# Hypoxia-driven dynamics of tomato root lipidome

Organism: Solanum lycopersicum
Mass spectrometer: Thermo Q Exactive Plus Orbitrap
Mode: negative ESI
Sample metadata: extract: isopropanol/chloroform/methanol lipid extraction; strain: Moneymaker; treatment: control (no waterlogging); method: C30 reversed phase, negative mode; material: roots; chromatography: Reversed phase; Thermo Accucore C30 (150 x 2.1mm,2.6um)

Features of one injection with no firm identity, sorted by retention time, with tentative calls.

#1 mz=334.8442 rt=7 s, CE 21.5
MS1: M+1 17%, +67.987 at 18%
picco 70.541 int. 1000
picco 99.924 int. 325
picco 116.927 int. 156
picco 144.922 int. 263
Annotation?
Likely inorganic or metal-containing ion.

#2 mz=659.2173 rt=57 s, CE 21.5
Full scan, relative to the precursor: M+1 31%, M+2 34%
picco 81.091 int. 34
picco 127.137 int. 30
picco 132.177 int. 27
picco 211.923 int. 29
picco 297.112 int. 37
picco 364.296 int. 34
picco 428.720 int. 36
picco 460.176 int. 288 C27H26NO6-
picco 623.240 int. 1000 C36H35N2O8- (HCl lost)
Annotation?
[M+Cl]- of C36H36N2O8; best candidate, uncertain: Grossamide or its isomer, COc1cc(C2Oc3c(OC)cc(C=CC(=O)NCCc4ccc(O)cc4)cc3C2C(=O)NCCc2ccc(O)cc2)ccc1O.
Possible structures for C36H36N2O8 [M+Cl]- (probability): Grossamide or its isomer, COc1cc(C2Oc3c(OC)cc(C=CC(=O)NCCc4ccc(O)cc4)cc3C2C(=O)NCCc2ccc(O)cc2)ccc1O 51% | Cannabisin D, COc1cc(C2c3cc(O)c(OC)cc3C=C(C(=O)NCCc3ccc(O)cc3)C2C(=O)NCCc2ccc(O)cc2)ccc1O 8% | Heliotropamide, COc1cc(C=C2C(=O)N(CCc3ccc(O)cc3)C(c3ccc(O)c(OC)c3)C2C(=O)NCCc2ccc(O)cc2)ccc1O 7% | COc1cc(C=C(C(=O)NCCc2ccc(O)cc2)C(=Cc2ccc(O)c(OC)c2)C(=O)NCCc2ccc(O)cc2)ccc1O 4% | not listed 30%

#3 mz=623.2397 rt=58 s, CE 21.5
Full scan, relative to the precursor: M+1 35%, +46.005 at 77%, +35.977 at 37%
picco 297.113 int. 151 C18H17O4-
picco 428.150 int. 25
picco 432.183 int. 75
picco 460.177 int. 956 C27H26NO6-
picco 471.156 int. 26
picco 486.159 int. 34
picco 591.213 int. 52 C35H31N2O7- (CH4O lost)
picco 623.240 int. 1000 precursor
Identity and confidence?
[M-H]- of C36H36N2O8; probably Grossamide or its isomer, COc1cc(C2Oc3c(OC)cc(C=CC(=O)NCCc4ccc(O)cc4)cc3C2C(=O)NCCc2ccc(O)cc2)ccc1O or a near isomer.

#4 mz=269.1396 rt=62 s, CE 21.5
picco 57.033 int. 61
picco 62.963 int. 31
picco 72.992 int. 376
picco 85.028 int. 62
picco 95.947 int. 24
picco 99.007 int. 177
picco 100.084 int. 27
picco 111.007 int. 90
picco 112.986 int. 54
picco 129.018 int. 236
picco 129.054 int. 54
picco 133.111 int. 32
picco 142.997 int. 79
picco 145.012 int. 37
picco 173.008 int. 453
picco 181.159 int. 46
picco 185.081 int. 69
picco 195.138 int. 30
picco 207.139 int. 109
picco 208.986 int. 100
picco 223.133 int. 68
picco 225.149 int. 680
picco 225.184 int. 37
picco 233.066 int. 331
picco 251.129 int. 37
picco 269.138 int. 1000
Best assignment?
Composition C14H21O5-; not identified further. The spectrum may be mixed.

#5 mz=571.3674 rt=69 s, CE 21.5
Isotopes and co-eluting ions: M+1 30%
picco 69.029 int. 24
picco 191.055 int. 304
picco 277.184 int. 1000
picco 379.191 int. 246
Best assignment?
Ranked ion formulas (unconfirmed): C25H56N4O6PS-, score 0.31. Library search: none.

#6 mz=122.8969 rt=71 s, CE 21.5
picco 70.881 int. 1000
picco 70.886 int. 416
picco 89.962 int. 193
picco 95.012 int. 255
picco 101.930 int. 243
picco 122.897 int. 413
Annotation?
Likely inorganic or metal-containing ion.

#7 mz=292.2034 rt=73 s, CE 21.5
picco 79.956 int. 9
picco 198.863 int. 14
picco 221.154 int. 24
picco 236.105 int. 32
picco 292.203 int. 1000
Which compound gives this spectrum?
Ion formula probably C15H31O3S-. The selected precursor is its M+1 isotope peak.

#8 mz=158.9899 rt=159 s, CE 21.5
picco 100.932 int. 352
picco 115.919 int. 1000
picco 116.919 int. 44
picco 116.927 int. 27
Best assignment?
Likely inorganic or metal-containing ion. The spectrum may be mixed.

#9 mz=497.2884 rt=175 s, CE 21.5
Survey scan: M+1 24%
picco 64.082 int. 41
picco 152.995 int. 47 C3H6O5P-
picco 269.248 int. 304 C17H33O2-
picco 390.788 int. 46
picco 468.136 int. 56
picco 497.289 int. 1000 precursor
What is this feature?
Likely the lipid LPG 17:0 (C23H47O9P, [M-H]-).

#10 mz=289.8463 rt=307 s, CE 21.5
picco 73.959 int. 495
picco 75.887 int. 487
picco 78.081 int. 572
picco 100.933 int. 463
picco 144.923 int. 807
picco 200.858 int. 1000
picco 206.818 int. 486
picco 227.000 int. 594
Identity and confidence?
Likely inorganic or metal-containing ion.

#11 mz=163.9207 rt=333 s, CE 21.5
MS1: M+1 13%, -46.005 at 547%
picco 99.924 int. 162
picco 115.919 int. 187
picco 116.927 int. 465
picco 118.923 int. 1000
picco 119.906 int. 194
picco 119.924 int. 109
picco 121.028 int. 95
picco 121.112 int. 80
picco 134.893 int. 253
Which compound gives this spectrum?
Likely inorganic or metal-containing ion.

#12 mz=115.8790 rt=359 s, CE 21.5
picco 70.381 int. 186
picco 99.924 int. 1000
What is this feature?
Likely inorganic or metal-containing ion. This scan alone may not settle the call. The spectrum may be mixed.

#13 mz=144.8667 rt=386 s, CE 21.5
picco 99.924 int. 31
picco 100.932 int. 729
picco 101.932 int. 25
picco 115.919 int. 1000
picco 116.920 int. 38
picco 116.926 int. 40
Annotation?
Likely inorganic or metal-containing ion. The spectrum may be mixed.

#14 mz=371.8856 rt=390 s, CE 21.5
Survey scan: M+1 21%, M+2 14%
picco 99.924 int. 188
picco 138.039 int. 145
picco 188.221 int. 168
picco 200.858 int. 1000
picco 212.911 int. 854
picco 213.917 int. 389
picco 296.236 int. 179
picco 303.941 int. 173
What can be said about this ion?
Likely inorganic or metal-containing ion.

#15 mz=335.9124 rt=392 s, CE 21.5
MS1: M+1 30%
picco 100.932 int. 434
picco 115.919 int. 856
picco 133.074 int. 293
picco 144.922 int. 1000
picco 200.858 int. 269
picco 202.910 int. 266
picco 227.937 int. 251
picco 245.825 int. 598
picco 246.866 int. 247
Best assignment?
Likely inorganic or metal-containing ion.

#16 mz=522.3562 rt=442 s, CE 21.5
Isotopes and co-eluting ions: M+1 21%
picco 58.041 int. 61
picco 196.037 int. 64 C5H11NO5P-
picco 325.312 int. 747 C21H41O2-
picco 451.465 int. 37
picco 522.357 int. 1000 precursor
Which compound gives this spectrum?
A weak lead: LPE 21:0, C26H54NO7P, [M-H]-.

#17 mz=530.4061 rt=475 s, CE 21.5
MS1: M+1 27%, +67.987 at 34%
picco 56.036 int. 45
picco 75.050 int. 37
picco 199.170 int. 1000 C12H23O2-
picco 281.204 int. 46
Annotation?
Ion formula probably C29H56NO7-. Likely class: Fatty Acyls.

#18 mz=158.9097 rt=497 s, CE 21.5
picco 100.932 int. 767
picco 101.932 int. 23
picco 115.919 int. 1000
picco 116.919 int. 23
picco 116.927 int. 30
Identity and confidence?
Likely inorganic or metal-containing ion. The spectrum may be mixed.

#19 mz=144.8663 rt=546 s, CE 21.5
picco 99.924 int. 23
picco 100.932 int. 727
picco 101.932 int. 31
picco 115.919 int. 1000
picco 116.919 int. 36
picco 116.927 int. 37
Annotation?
Likely inorganic or metal-containing ion. The spectrum may be mixed.
